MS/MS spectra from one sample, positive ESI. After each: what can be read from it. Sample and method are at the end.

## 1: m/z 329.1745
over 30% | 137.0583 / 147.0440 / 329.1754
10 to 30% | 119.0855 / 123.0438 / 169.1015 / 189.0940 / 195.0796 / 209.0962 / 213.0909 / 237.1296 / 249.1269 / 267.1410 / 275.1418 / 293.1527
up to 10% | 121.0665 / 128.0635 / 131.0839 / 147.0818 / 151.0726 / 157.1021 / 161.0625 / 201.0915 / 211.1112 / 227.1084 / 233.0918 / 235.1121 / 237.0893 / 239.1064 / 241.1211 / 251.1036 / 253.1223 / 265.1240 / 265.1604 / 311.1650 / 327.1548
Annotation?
Likely formula C20H24O4 ([M+H]+, ion C20H25O4+). tR 262 s.

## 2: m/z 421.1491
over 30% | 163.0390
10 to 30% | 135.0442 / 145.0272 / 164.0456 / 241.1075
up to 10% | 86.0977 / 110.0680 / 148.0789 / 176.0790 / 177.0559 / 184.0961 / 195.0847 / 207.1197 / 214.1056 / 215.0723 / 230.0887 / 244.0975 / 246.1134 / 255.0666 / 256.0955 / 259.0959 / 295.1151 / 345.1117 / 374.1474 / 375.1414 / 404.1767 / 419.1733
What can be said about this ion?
Best ion formula, uncertain: C21H25O9+. This scan alone may not settle the call. tR 263 s.
Fragment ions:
135.0442 C8H7O2+
163.0390 C9H7O3+
241.1075 C12H17O5+
259.0959 C15H15O4+

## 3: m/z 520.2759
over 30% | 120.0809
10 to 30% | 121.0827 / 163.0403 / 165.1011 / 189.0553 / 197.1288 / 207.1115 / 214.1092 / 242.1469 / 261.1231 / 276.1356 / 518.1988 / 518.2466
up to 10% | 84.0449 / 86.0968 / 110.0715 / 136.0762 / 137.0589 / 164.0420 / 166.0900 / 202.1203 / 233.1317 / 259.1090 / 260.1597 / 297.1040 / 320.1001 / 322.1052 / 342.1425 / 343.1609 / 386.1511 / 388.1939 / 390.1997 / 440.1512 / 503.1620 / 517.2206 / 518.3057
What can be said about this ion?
Best ion formula, uncertain: C25H38N5O7+. tR 265 s.
Fragment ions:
84.0449 C4H6NO+
86.0968 C5H12N+
110.0715 C5H8N3+
120.0809 C8H10N+
136.0762 C8H10NO+
137.0589 C8H9O2+
165.1011 C7H11N5+•
189.0553 C11H9O3+
197.1288 C10H17N2O2+
207.1115 C9H13N5O+•
214.1092 C11H12N5+
233.1317 C18H17+
260.1597 C11H22N3O4+
261.1231 C14H17N2O3+
276.1356 C16H20O4+•
343.1609 C14H23N4O6+
390.1997 C15H28N5O7+

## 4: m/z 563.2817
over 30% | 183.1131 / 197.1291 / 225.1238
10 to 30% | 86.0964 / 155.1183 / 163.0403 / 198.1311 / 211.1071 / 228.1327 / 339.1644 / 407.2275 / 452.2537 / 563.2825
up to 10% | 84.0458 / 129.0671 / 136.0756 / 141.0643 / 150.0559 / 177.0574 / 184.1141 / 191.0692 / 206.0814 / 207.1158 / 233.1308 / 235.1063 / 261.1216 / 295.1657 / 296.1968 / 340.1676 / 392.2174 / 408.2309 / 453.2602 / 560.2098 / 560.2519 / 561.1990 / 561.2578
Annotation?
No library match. Formula: undetermined. Fragments with one fitting formula: 155.1183 C8H15N2O+, 136.0756 C8H10NO+, 86.0964 C5H12N+. Often a marker: 86.0964 (leucine or isoleucine immonium); isomers are possible. tR 266 s.

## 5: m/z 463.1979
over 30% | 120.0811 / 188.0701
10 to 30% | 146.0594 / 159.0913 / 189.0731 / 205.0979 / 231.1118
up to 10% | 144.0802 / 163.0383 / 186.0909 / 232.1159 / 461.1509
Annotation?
Likely formula C25H26N4O5 ([M+H]+, ion C25H27N4O5+). tR 272 s.
Fragment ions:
120.0811 C8H10N+
144.0802 C10H10N+
146.0594 C9H8NO+
159.0913 C10H11N2+
163.0383 C9H7O3+
186.0909 C12H12NO+
188.0701 C11H10NO2+
205.0979 C11H13N2O2+
231.1118 C13H15N2O2+
Structure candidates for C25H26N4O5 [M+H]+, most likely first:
O=C1CCC(C(=O)NC(Cc2ccccc2)C(=O)NC(Cc2c[nH]c3ccccc23)C(=O)O)N1 (in silico) (0.18)
O=C(CCC1NC(=O)C(Cc2ccccc2)NC1=O)NC(Cc1c[nH]c2ccccc12)C(=O)O (0.10)
something else (0.72)

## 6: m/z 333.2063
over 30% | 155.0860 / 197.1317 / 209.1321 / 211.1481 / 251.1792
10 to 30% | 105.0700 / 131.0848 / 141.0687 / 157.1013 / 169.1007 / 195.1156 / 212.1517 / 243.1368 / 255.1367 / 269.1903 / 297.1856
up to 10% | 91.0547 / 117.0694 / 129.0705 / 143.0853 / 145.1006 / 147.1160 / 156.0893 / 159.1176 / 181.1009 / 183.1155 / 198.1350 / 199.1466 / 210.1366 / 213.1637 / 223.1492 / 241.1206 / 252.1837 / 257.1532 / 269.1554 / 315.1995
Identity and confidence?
Likely formula C20H28O4 ([M+H]+, ion C20H29O4+). tR 274 s.
Fragment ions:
91.0547 C7H7+
105.0700 C8H9+
117.0694 C9H9+
129.0705 C10H9+
131.0848 C10H11+
143.0853 C11H11+
145.1006 C11H13+
147.1160 C11H15+
155.0860 C12H11+
157.1013 C12H13+
159.1176 C12H15+
169.1007 C13H13+
181.1009 C14H13+
197.1317 C15H17+
211.1481 C16H19+
213.1637 C16H21+
251.1792 C19H23+ (CH6O4 lost)
257.1532 C17H21O2+ (C3H8O2 lost)
269.1903 C19H25O+ (CH2O2 + H2O lost)
297.1856 C20H25O2+ (2 H2O lost)
Structure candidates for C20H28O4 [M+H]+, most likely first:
CC(C)(O)c1ccc2c(c1)C(O)CC1C(C)(C(=O)O)CCCC21C (0.15)
CC12CCC3C(C(C(=O)O)C=C4CC(O)CCC43C)C1CCC2=O (0.04)
something else (0.81)

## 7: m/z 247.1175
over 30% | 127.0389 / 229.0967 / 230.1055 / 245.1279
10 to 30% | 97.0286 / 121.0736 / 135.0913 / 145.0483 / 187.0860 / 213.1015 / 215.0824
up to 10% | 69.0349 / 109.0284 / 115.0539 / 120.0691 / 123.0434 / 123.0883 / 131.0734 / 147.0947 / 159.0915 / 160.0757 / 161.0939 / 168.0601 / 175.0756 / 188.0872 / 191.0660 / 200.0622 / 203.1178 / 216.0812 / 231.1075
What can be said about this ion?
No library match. Formula: undetermined. Fragments with one fitting formula: 159.0915 C10H11N2+, 135.0913 C8H11N2+, 127.0389 C6H7O3+, 97.0286 C5H5O2+. tR 275 s.

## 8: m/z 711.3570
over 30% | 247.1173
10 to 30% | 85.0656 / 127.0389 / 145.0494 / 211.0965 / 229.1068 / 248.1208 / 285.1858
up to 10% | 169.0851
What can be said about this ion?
Best ion formula, uncertain: C36H55O14+. tR 276 s.
Fragment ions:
85.0656 C5H9O+
127.0389 C6H7O3+
145.0494 C6H9O4+
169.0851 C9H13O3+
211.0965 C11H15O4+
229.1068 C11H17O5+
247.1173 C11H19O6+
285.1858 C19H25O2+

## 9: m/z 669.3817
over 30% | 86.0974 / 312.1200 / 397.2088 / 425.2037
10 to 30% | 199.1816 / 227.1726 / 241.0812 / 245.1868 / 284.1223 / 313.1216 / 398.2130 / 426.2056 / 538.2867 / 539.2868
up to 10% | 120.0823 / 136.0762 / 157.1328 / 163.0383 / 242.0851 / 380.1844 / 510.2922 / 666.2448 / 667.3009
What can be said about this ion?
Likely formula C31H52N6O10 ([M+H]+, ion C31H53N6O10+). tR 277 s.
Fragment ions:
86.0974 C5H12N+
136.0762 C8H10NO+
157.1328 C8H17N2O+
163.0383 C9H7O3+
241.0812 C10H13N2O5+
245.1868 C12H25N2O3+
397.2088 C18H29N4O6+
425.2037 C19H29N4O7+
510.2922 C24H40N5O7+
538.2867 C25H40N5O8+

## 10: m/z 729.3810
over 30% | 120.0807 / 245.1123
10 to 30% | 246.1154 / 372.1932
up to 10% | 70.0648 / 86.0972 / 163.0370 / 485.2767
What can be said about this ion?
Likely formula C36H52N6O10 ([M+H]+, ion C36H53N6O10+). Likely class: Polypeptides. tR 283 s.
Fragment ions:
70.0648 C4H8N+
86.0972 C5H12N+
120.0807 C8H10N+
245.1123 C10H17N2O5+
372.1932 C22H28O5+•
485.2767 C26H37N4O5+

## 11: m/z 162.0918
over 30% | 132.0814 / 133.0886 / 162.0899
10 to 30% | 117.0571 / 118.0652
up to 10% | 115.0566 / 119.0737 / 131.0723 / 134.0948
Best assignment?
Likely formula C10H11NO ([M+H]+, ion C10H12NO+). tR 284 s.
Fragment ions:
117.0571 C8H7N+•
118.0652 C8H8N+ (C2H4O lost)
132.0814 C9H10N+ (CH2O lost)
162.0899 C10H12NO+ (precursor)

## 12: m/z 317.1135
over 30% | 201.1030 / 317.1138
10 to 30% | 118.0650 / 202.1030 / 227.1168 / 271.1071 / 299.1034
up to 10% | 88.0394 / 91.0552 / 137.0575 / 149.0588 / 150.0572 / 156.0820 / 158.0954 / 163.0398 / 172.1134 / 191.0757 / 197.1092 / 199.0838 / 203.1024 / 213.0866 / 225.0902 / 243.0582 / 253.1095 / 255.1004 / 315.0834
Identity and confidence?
Best ion formula, uncertain: C16H17N2O5+. Likely class: Carboxylic acids and derivatives. tR 285 s.
Fragment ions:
88.0394 C3H6NO2+
91.0552 C7H7+
118.0650 C8H8N+
149.0588 C9H9O2+
158.0954 C11H12N+
163.0398 C9H7O3+
201.1030 C12H13N2O+
213.0866 C9H13N2O4+
225.0902 C15H13O2+ (CH4N2O3 lost)
271.1071 C15H15N2O3+ (CH2O2 lost)
299.1034 C16H15N2O4+ (H2O lost)
317.1138 C16H17N2O5+ (precursor)
Structure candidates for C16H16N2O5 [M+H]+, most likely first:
CCC1=NC(=Cc2ccccc2)C(=O)N1C(CC(=O)O)C(=O)O (in silico) (0.11)
something else (0.89)

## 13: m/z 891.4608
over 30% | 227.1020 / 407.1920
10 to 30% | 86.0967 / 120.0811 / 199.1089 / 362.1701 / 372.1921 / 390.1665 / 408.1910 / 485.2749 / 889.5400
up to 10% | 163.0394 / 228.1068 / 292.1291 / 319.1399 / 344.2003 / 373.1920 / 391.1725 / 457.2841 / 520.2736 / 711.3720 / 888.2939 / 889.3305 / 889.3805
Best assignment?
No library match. Formula: undetermined. Fragments with one fitting formula: 120.0811 C8H10N+, 86.0967 C5H12N+. Often a marker: 120.0811 (phenylalanine immonium); isomers are possible. tR 287 s.

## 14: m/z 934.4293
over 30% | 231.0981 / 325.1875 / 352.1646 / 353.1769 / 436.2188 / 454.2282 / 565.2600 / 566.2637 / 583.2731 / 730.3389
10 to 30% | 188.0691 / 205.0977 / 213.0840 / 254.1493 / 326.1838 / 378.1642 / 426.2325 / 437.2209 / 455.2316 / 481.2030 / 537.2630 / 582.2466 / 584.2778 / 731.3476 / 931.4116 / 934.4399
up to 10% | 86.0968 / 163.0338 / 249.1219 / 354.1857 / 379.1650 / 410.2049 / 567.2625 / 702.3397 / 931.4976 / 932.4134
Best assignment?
Best ion formula, uncertain: C45H60N9O13+. tR 289 s.
Fragment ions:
86.0968 C5H12N+
188.0691 C9H8N4O+•
205.0977 C11H13N2O2+
254.1493 C12H20N3O3+
326.1838 C15H20N9+
354.1857 C25H24NO+
378.1642 C14H20N9O4+
379.1650 C22H23N2O4+
426.2325 C18H36NO10+
934.4399 C45H60N9O13+ (precursor)

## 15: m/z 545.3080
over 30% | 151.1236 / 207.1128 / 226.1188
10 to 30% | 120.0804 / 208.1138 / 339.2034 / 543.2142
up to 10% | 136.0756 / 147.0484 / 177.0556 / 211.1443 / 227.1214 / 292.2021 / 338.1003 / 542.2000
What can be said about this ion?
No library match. Formula: undetermined. Fragments with one fitting formula: 136.0756 C8H10NO+, 120.0804 C8H10N+. tR 290 s.

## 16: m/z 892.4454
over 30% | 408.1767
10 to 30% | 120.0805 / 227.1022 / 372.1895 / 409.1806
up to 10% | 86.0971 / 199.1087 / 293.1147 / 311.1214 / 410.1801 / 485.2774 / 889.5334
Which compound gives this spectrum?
Likely formula C45H61N7O12 ([M+H]+, ion C45H62N7O12+). tR 292 s.
Fragment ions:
86.0971 C5H12N+
120.0805 C8H10N+
199.1087 C9H15N2O3+
227.1022 C10H15N2O4+
293.1147 C15H13N6O+

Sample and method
Source given for the study: food metagenome
MS platform: maXis
Run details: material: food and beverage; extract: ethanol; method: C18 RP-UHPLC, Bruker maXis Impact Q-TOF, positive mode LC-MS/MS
Dataset: Global Foodomics dataset 3500
